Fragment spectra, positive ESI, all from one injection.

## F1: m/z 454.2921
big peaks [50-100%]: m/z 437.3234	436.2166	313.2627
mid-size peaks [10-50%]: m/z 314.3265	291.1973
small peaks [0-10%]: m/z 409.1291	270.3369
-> Best ion formula, uncertain: C21H45NO7P+. A better scan would help confirm this. Some main peaks are unassigned, so the spectrum may be mixed. Retention time: 84.1 min. Collision energy 35.

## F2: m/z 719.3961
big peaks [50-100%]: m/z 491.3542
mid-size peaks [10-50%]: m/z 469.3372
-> Formula candidates: C34H59N2O14+ (score 0.09, explains 82%). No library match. Retention time: 84.2 min. Collision energy 35.

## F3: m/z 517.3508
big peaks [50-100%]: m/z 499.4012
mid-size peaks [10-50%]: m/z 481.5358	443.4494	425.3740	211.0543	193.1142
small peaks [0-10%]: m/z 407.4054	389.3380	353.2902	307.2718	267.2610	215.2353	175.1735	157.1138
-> Best ion formula, uncertain: C31H49O6+. A better scan would help confirm this. Some main peaks are unassigned, so the spectrum may be mixed. The spectrum may be mixed. Retention time: 84.2 min. Collision energy 35.

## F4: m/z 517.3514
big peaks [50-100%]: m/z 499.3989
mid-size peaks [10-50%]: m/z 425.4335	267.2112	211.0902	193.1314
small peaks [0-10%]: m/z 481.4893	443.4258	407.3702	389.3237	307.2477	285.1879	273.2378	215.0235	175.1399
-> Best ion formula, uncertain: C31H49O6+. A better scan would help confirm this. Some main peaks are unassigned, so the spectrum may be mixed. The spectrum may be mixed. Retention time: 84.2 min. Collision energy 35.

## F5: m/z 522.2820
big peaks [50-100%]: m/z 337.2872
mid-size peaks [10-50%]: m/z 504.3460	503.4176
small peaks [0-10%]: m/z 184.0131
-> Formula candidates: C24H45NO9P+ (score 0.35, explains 54%). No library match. Retention time: 84.3 min. Collision energy 35.

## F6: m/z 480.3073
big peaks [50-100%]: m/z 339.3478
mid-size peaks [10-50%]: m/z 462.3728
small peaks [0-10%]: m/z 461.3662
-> Best ion formula, uncertain: C23H47NO7P+. A better scan would help confirm this. The spectrum may be mixed. Retention time: 84.4 min. Collision energy 35.

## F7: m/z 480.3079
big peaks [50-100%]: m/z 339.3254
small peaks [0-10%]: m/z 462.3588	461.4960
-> Best ion formula, uncertain: C23H47NO7P+. Class: Glycerophospholipids. The spectrum may be mixed. Retention time: 84.5 min. Collision energy 35.
Peaks:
- 339.3254 = C22H43O2+

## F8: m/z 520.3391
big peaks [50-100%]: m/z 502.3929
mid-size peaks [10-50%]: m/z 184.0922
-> Best ion formula, uncertain: C26H51NO7P+. A better scan would help confirm this. Some main peaks are unassigned, so the spectrum may be mixed. The spectrum may be mixed. Retention time: 84.6 min. Collision energy 35.

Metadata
Listed for the study as a whole: Petroselinum crispum, blank sample
MS platform: LTQ-FT (Thermo Fisher Scientific)
Sample metadata: treatment: cultivation shelf grown; tissue: shoot; organism: Petroselinum crispum; cultivar: Paramount
Title: LC-MS analysis of parsley
Accession: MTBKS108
